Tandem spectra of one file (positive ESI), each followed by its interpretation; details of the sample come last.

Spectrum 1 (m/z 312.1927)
86.0960;94 [C5H12N+]  110.0699;94 [C5H8N3+]  112.1134;212  116.0713;189 [C5H10NO2+]  129.1014;56 [C6H13N2O+]  141.1411;91  153.1006;131 [C8H13N2O+]  169.1332;287 [C9H17N2O+]  170.1361;50  197.1300;307  199.1090;1000 [C9H15N2O3+]  200.1123;97  310.1732;53  312.1938;137 [C15H26N3O4+ (precursor)]
Ion C15H26N3O4+, likely [M+H]+ of C15H25N3O4; structure open. Class: Carboxylic acids and derivatives. Retention 1.2 min.
Candidates for C15H25N3O4 [M+H]+, with the chance of each: CC(C)CC1NC(C)N(CC(=O)N2CCCC2C(=O)O)C1=O (in silico): 0.14 | CC=C(NC(=O)C(N)CC(C)C)C(=O)N1CCCC1C(=O)O (in silico): 0.03 | not listed: 0.83

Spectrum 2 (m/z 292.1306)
115.0494;151 [C4H7N2O2+]  130.0660;186 [C9H8N+]  136.0758;681 [C8H10NO+]  144.0841;166  146.0619;216  158.0621;91  159.0924;121 [C10H11N2+]  170.0586;145 [C11H8NO+]  188.0714;1000 [C11H10NO2+]  189.0732;95  205.0973;548 [C11H13N2O2+ (C3H5NO2 lost)]  246.1257;263  274.1140;125  292.1308;384 [C14H18N3O4+ (precursor)]
Likely NC(CO)C(=O)NC(Cc1c[nH]c2ccccc12)C(=O)O or a close isomer (C14H17N3O4, [M+H]+). Class: Carboxylic acids and derivatives. Retention 1.2 min.
Candidates for C14H17N3O4 [M+H]+, with the chance of each: NC(CO)C(=O)NC(Cc1c[nH]c2ccccc12)C(=O)O: 0.72 | NC(COC(=O)C(N)Cc1c[nH]c2ccccc12)C(=O)O: 0.04 | not listed: 0.24

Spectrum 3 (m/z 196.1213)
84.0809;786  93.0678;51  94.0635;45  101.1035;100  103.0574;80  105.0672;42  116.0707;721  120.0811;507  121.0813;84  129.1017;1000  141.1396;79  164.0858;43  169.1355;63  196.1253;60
By mass alone: 120.0811 C8H10N+. Retention 1.2 min.

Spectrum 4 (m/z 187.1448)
84.0806;657 [C5H10N+]  86.0954;1000 [C5H12N+]  116.9559;48  128.9551;54  129.0360;47  129.0775;51  129.1023;787 [C6H13N2O+ (C3H6O lost)]  130.1049;107  132.1033;374  133.1055;54  142.0664;69  144.0834;77  146.0599;190  146.1283;109
Ion C9H19N2O2+, likely [M+H]+ of C9H18N2O2; structure open. This scan alone may not settle the call. Retention 1.2 min.

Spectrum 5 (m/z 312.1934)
84.9606;56  86.0959;56 [C5H12N+]  110.0727;108  112.1131;278 [C7H14N+]  116.0708;132 [C5H10NO2+]  153.1027;94 [C8H13N2O+]  167.1202;71  169.1347;206 [C9H17N2O+]  195.1292;59  197.1284;228 [C10H17N2O2+]  199.1085;1000 [C9H15N2O3+]  200.1086;119  310.1832;64  312.1923;155 [C15H26N3O4+ (precursor)]
Ion C15H26N3O4+, likely [M+H]+ of C15H25N3O4; structure open. Class: Carboxylic acids and derivatives. This scan alone may not settle the call. Retention 1.2 min.
Candidates for C15H25N3O4 [M+H]+, with the chance of each: CC(C)CC1NC(C)N(CC(=O)N2CCCC2C(=O)O)C1=O (in silico): 0.11 | CC=C(NC(=O)C(N)CC(C)C)C(=O)N1CCCC1C(=O)O (in silico): 0.03 | not listed: 0.86

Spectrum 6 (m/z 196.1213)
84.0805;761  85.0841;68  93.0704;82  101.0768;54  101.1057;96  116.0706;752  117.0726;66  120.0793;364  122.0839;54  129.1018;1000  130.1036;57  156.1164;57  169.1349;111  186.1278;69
By mass alone: 101.1057 C5H13N2+. Retention 1.3 min.

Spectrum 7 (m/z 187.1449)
84.0805;519 [C5H10N+]  86.0962;1000 [C5H12N+]  87.0988;47  101.1074;56 [C5H13N2+ (C4H6O2 lost)]  120.0646;51  129.1021;842 [C6H13N2O+ (C3H6O lost)]  130.1049;80  132.1024;263 [C6H14NO2+ (C3H5N lost)]  141.0992;43  144.0773;44  146.0583;133  146.1302;51  169.1694;43  181.9631;41
Ion C9H19N2O2+, likely [M+H]+ of C9H18N2O2; structure open. Retention 1.3 min.

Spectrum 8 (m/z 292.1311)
110.0678;92  115.0512;96 [C4H7N2O2+]  118.0626;104  120.0816;125 [C8H10N+]  130.0652;220 [C9H8N+]  132.0794;135 [C9H10N+]  144.0861;103  146.0587;400 [C9H8NO+]  188.0717;1000 [C11H10NO2+]  189.0799;112  205.0959;509 [C11H13N2O2+ (C3H5NO2 lost)]  246.1292;111  290.1470;187  292.1298;187 [C14H18N3O4+ (precursor)]
Ion C14H18N3O4+, likely [M+H]+ of C14H17N3O4; structure open. This scan alone may not settle the call. Retention 1.3 min.
Candidates for C14H17N3O4 [M+H]+, with the chance of each: NC(CO)C(=O)NC(Cc1c[nH]c2ccccc12)C(=O)O: 0.16 | not listed: 0.84

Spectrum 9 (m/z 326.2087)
86.0966;67 [C5H12N+]  116.0718;167 [C5H10NO2+]  143.1189;69 [C7H15N2O+]  183.1497;172 [C10H19N2O+]  184.1538;48  211.1455;334 [C11H19N2O2+]  212.1434;80 [C15H18N+]  213.1235;1000 [C10H17N2O3+]  214.1262;77  223.1158;55  243.0497;48  311.0789;59  324.2008;315  326.2072;201
Ion C16H28N3O4+, likely [M+H]+ of C16H27N3O4; structure open. Retention 1.3 min.
Candidates for C16H27N3O4 [M+H]+, with the chance of each: Ile-Pro-Pro, CCC(C)C(N)C(=O)N1CCCC1C(=O)N1CCCC1C(=O)O: 0.38 | Leu-Pro-Pro, CC(C)CC(N)C(=O)N1CCCC1C(=O)N1CCCC1C(=O)O: 0.30 | not listed: 0.32

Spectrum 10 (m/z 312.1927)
83.0602;128 [C4H7N2+]  112.1115;164 [C7H14N+]  116.0682;156  129.1017;82 [C6H13N2O+]  139.1236;223 [C8H15N2+]  152.0823;75 [C7H10N3O+]  167.1156;154  180.0775;57 [C8H10N3O2+]  195.1140;94 [C10H15N2O2+]  196.1217;100  197.1306;217  198.1316;114  199.1096;1000  312.1932;199 [C15H26N3O4+ (precursor)]
Ion C15H26N3O4+, likely [M+H]+ of C15H25N3O4; structure open. Class: Carboxylic acids and derivatives. Retention 1.3 min.

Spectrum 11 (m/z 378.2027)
116.0698;649 [C5H10NO2+]  119.0483;70 [C8H7O+]  136.0755;1000 [C8H10NO+]  137.0784;66  233.1287;141 [C13H17N2O2+]  235.1440;838 [C13H19N2O2+]  236.1464;120  261.1227;66 [C14H17N2O3+]  263.1387;244 [C14H19N2O3+]  279.1334;162 [C14H19N2O4+ (C5H9NO lost)]  280.1382;40
Tentatively Tyr-Val-Pro, CC(C)C(NC(=O)C(N)Cc1ccc(O)cc1)C(=O)N1CCCC1C(=O)O or a related isomer (C19H27N3O5, [M+H]+). Class: Carboxylic acids and derivatives. Retention 1.3 min.
Candidates for C19H27N3O5 [M+H]+, with the chance of each: Tyr-Val-Pro, CC(C)C(NC(=O)C(N)Cc1ccc(O)cc1)C(=O)N1CCCC1C(=O)O: 0.70 | Val-Tyr-Pro, CC(C)C(N)C(=O)NC(Cc1ccc(O)cc1)C(=O)N1CCCC1C(=O)O: 0.12 | not listed: 0.18

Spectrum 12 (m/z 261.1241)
84.0466;65  104.0519;166  107.0480;281 [C7H7O+]  120.0799;113 [C8H10N+]  130.0650;85 [C9H8N+]  132.0792;83 [C9H10N+]  136.0744;177 [C8H10NO+]  146.0588;82 [C9H8NO+]  154.0723;156  155.0802;98 [C7H11N2O2+]  188.0712;394 [C11H10NO2+ (C3H7NO lost)]  197.1287;185  205.0945;166  261.1228;1000 [C14H17N2O3+ (precursor)]
Tentatively cyclo(tyrosyl-prolyl), O=C1NC(Cc2ccc(O)cc2)C(=O)N2CCCC12 or a related isomer (C14H16N2O3, [M+H]+). Retention 1.3 min.
Candidates for C14H16N2O3 [M+H]+, with the chance of each: cyclo(tyrosyl-prolyl), O=C1NC(Cc2ccc(O)cc2)C(=O)N2CCCC12: 0.67 | O=C1NC2CCCN(C2=O)C1Cc1ccc(O)cc1: 0.03 | not listed: 0.30

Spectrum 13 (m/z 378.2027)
116.0705;790 [C5H10NO2+]  117.0729;41  119.0496;45 [C8H7O+]  136.0756;790 [C8H10NO+]  137.0794;64  233.1289;60 [C13H17N2O2+]  235.1439;1000 [C13H19N2O2+]  236.1482;108  263.1391;376 [C14H19N2O3+]  264.1425;57  279.1343;198 [C14H19N2O4+ (C5H9NO lost)]  378.2042;42 [C19H28N3O5+ (precursor)]
Likely Tyr-Val-Pro, CC(C)C(NC(=O)C(N)Cc1ccc(O)cc1)C(=O)N1CCCC1C(=O)O or a close isomer (C19H27N3O5, [M+H]+). Class: Carboxylic acids and derivatives. Retention 1.3 min.
Candidates for C19H27N3O5 [M+H]+, with the chance of each: Tyr-Val-Pro, CC(C)C(NC(=O)C(N)Cc1ccc(O)cc1)C(=O)N1CCCC1C(=O)O: 0.70 | Val-Tyr-Pro, CC(C)C(N)C(=O)NC(Cc1ccc(O)cc1)C(=O)N1CCCC1C(=O)O: 0.12 | not listed: 0.18

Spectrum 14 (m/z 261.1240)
86.0959;87 [C5H12N+]  107.0493;271 [C7H7O+]  119.0511;62  120.0828;59  132.0820;122 [C9H10N+]  136.0754;324 [C8H10NO+]  155.0811;202 [C7H11N2O2+]  156.0832;62  188.0714;198 [C11H10NO2+ (C3H7NO lost)]  197.1289;81  205.0987;137  216.1136;84  233.1304;111  261.1231;1000 [C14H17N2O3+ (precursor)]
Likely cyclo(tyrosyl-prolyl), O=C1NC(Cc2ccc(O)cc2)C(=O)N2CCCC12 or a close isomer (C14H16N2O3, [M+H]+). Class: Carboxylic acids and derivatives. Retention 1.3 min.
Candidates for C14H16N2O3 [M+H]+, with the chance of each: cyclo(tyrosyl-prolyl), O=C1NC(Cc2ccc(O)cc2)C(=O)N2CCCC12: 0.79 | O=C1NC2CCCN(C2=O)C1Cc1ccc(O)cc1: 0.06 | not listed: 0.15

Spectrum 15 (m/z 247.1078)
118.0612;150  120.0804;306 [C8H10N+]  123.0790;174 [C8H11O+]  128.0611;150  129.0684;390 [C10H9+]  132.0823;230  144.0803;268 [C10H10N+]  156.0826;1000  157.0788;136  174.0897;242 [C11H12NO+ (C2H3NO2 lost)]  188.0718;147 [C11H10NO2+ (C2H5NO lost)]  229.0968;203 [C13H13N2O2+ (H2O lost)]  230.0801;191 [C13H12NO3+ (NH3 lost)]  247.1069;218 [C13H15N2O3+ (precursor)]
Ion C13H15N2O3+, likely [M+H]+ of C13H14N2O3; structure open. Retention 1.3 min.
Candidates for C13H14N2O3 [M+H]+, with the chance of each: O=C(O)C1Cc2c([nH]c3ccccc23)C(CO)N1: 0.50 | O=C(O)C1Cc2c([nH]c3ccccc23)CN1CO: 0.04 | N-Acetyltryptophan, CC(=O)NC(Cc1c[nH]c2ccccc12)C(=O)O: 0.03 | not listed: 0.43

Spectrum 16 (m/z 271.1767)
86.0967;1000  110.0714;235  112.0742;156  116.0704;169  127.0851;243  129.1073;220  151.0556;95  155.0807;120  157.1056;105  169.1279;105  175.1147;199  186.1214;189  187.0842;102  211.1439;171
By mass alone: 116.0704 C5H10NO2+, 86.0967 C5H12N+. Tentative formulas, best first: C12H23N4O3+ 0.10. Retention 1.3 min.

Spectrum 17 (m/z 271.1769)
86.0958;1000 [C5H12N+]  112.0752;431 [C6H10NO+]  116.0715;86 [C5H10NO2+]  127.0753;78 [C7H11O2+]  128.1070;80 [C7H14NO+]  155.0832;162  156.0789;86  158.0921;103 [C6H12N3O2+]  169.1398;95  175.1182;164 [C6H15N4O2+ (C6H8O lost)]  186.1233;274 [C8H16N3O2+ (C4H7NO lost)]  211.1464;93  242.1897;78  252.0856;78
Ion C12H23N4O3+, likely [M+H]+ of C12H22N4O3; structure open. This scan alone may not settle the call. Retention 1.3 min.

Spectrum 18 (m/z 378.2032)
116.0705;830 [C5H10NO2+]  119.0495;44 [C8H7O+]  136.0760;1000 [C8H10NO+]  137.0780;99  235.1445;941 [C13H19N2O2+]  236.1485;105  263.1399;391 [C14H19N2O3+]  279.1342;211 [C14H19N2O4+ (C5H9NO lost)]
Likely Tyr-Val-Pro, CC(C)C(NC(=O)C(N)Cc1ccc(O)cc1)C(=O)N1CCCC1C(=O)O or a close isomer (C19H27N3O5, [M+H]+). Class: Carboxylic acids and derivatives. Retention 1.3 min.
Candidates for C19H27N3O5 [M+H]+, with the chance of each: Tyr-Val-Pro, CC(C)C(NC(=O)C(N)Cc1ccc(O)cc1)C(=O)N1CCCC1C(=O)O: 0.70 | Val-Tyr-Pro, CC(C)C(N)C(=O)NC(Cc1ccc(O)cc1)C(=O)N1CCCC1C(=O)O: 0.12 | not listed: 0.18

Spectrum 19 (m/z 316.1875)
86.0963;261 [C5H12N+]  116.0709;1000 [C5H10NO2+]  117.0753;76  130.0646;139 [C9H8N+]  132.0808;94 [C9H10N+]  173.1288;784 [C8H17N2O2+]  174.1313;71  201.1219;228 [C9H17N2O3+]  270.1256;45  298.1202;86
Ion C14H26N3O5+, likely [M+H]+ of C14H25N3O5; structure open. Class: Carboxylic acids and derivatives. Retention 1.3 min.
Candidates for C14H25N3O5 [M+H]+, with the chance of each: Ser-Ile-Pro, CCC(C)C(NC(=O)C(N)CO)C(=O)N1CCCC1C(=O)O: 0.22 | Ser-Leu-Pro, CC(C)CC(NC(=O)C(N)CO)C(=O)N1CCCC1C(=O)O: 0.17 | not listed: 0.61

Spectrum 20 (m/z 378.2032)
91.0536;41 [C7H7+]  116.0700;781 [C5H10NO2+]  119.0491;61 [C8H7O+]  136.0754;1000 [C8H10NO+]  137.0791;76  235.1443;767 [C13H19N2O2+]  236.1466;78  263.1393;262 [C14H19N2O3+]  279.1354;159
Likely Tyr-Val-Pro, CC(C)C(NC(=O)C(N)Cc1ccc(O)cc1)C(=O)N1CCCC1C(=O)O or a close isomer (C19H27N3O5, [M+H]+). Class: Carboxylic acids and derivatives. Retention 1.3 min.
Candidates for C19H27N3O5 [M+H]+, with the chance of each: Tyr-Val-Pro, CC(C)C(NC(=O)C(N)Cc1ccc(O)cc1)C(=O)N1CCCC1C(=O)O: 0.70 | Val-Tyr-Pro, CC(C)C(N)C(=O)NC(Cc1ccc(O)cc1)C(=O)N1CCCC1C(=O)O: 0.12 | not listed: 0.18

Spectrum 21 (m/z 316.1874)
86.0957;241 [C5H12N+]  116.0707;1000 [C5H10NO2+]  117.0736;70  130.0646;113 [C9H8N+]  159.0901;48 [C10H11N2+]  173.1287;828 [C8H17N2O2+]  201.1230;233 [C9H17N2O3+]  270.1273;70  298.1198;56
Ion C14H26N3O5+, likely [M+H]+ of C14H25N3O5; structure open. Class: Carboxylic acids and derivatives. Retention 1.3 min.
Candidates for C14H25N3O5 [M+H]+, with the chance of each: Ser-Ile-Pro, CCC(C)C(NC(=O)C(N)CO)C(=O)N1CCCC1C(=O)O: 0.22 | Ser-Leu-Pro, CC(C)CC(NC(=O)C(N)CO)C(=O)N1CCCC1C(=O)O: 0.17 | not listed: 0.61

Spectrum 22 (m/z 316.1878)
86.0963;177 [C5H12N+]  116.0708;1000 [C5H10NO2+]  117.0726;64  173.1292;772 [C8H17N2O2+]  174.1327;45  201.1242;256 [C9H17N2O3+]  298.1190;42
Ion C14H26N3O5+, likely [M+H]+ of C14H25N3O5; structure open. Class: Carboxylic acids and derivatives. Retention 1.4 min.
Candidates for C14H25N3O5 [M+H]+, with the chance of each: Ser-Ile-Pro, CCC(C)C(NC(=O)C(N)CO)C(=O)N1CCCC1C(=O)O: 0.22 | Ser-Leu-Pro, CC(C)CC(NC(=O)C(N)CO)C(=O)N1CCCC1C(=O)O: 0.17 | not listed: 0.61

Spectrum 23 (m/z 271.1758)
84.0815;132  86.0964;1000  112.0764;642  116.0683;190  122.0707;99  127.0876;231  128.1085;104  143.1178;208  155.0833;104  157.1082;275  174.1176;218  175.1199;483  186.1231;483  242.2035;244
By mass alone: 127.0876 C6H11N2O+, 112.0764 C6H10NO+, 86.0964 C5H12N+, 84.0815 C5H10N+. Tentative formulas, best first: C12H23N4O3+ 0.21. Retention 1.4 min.

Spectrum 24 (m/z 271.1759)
84.0821;135 [C5H10N+]  86.0950;1000 [C5H12N+]  100.0216;92  105.0449;98 [C6H5N2+]  110.0705;137 [C5H8N3+]  112.0741;314  113.0777;87  143.1195;108  155.0824;232 [C7H11N2O2+]  169.1366;108  174.1168;135  176.1188;148 [C10H14N3+ (C2H9NO3 lost)]  186.1249;362  235.1508;113
Ion C12H23N4O3+, likely [M+H]+ of C12H22N4O3; structure open. This scan alone may not settle the call. Retention 1.4 min.
Candidates for C12H22N4O3 [M+H]+, with the chance of each: CC(C)CC1NC(=O)C(CCCNC(N)=O)NC1=O: 0.39 | not listed: 0.61

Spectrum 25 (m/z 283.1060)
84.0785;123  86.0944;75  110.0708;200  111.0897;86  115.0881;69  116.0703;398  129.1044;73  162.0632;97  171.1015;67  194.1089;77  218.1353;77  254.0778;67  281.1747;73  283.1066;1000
The ion is C14H16N2NaO3+. Another ion of the same compound would help confirm this. Retention 1.4 min.

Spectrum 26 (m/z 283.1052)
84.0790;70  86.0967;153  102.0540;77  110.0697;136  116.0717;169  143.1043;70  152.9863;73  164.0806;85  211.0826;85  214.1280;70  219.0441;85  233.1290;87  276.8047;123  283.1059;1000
The ion is C14H16N2NaO3+. Another ion of the same compound would help confirm this. Retention 1.4 min.

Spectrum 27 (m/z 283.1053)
84.0814;71 [C5H10N+]  84.9610;102  110.0816;79  116.0693;207 [C5H10NO2+]  131.0703;130 [C6H11O3+]  138.0768;69  168.0548;69  195.0898;77  197.0278;94  203.1721;99  211.0215;74  235.0263;92  281.0982;79  283.1057;1000 [C14H16N2NaO3+ (precursor)]
Likely cyclo(tyrosyl-prolyl), O=C1NC(Cc2ccc(O)cc2)C(=O)N2CCCC12 or a close isomer (C14H16N2O3, [M+Na]+). Class: Carboxylic acids and derivatives. Another ion of the same compound would help confirm this. Retention 1.5 min.

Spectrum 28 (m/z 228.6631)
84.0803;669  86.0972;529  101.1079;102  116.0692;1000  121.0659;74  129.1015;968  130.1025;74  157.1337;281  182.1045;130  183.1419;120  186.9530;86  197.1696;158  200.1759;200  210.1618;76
No annotation. Retention 1.5 min.

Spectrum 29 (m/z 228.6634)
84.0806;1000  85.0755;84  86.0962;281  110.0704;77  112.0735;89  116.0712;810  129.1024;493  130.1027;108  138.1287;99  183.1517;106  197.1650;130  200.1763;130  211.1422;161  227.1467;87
Unknown. Retention 1.5 min.

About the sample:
Source given for the study: Homo sapiens
Instrument: maXis
Medium: tryptic soy broth
Strain: Clostridium cadaveris CC40 001C
Extract: SPE, 100% methanol elution
Material: culture supernatant
Setting: anaerobic
Method: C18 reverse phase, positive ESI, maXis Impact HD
Dataset: HMP cultures full set
Repository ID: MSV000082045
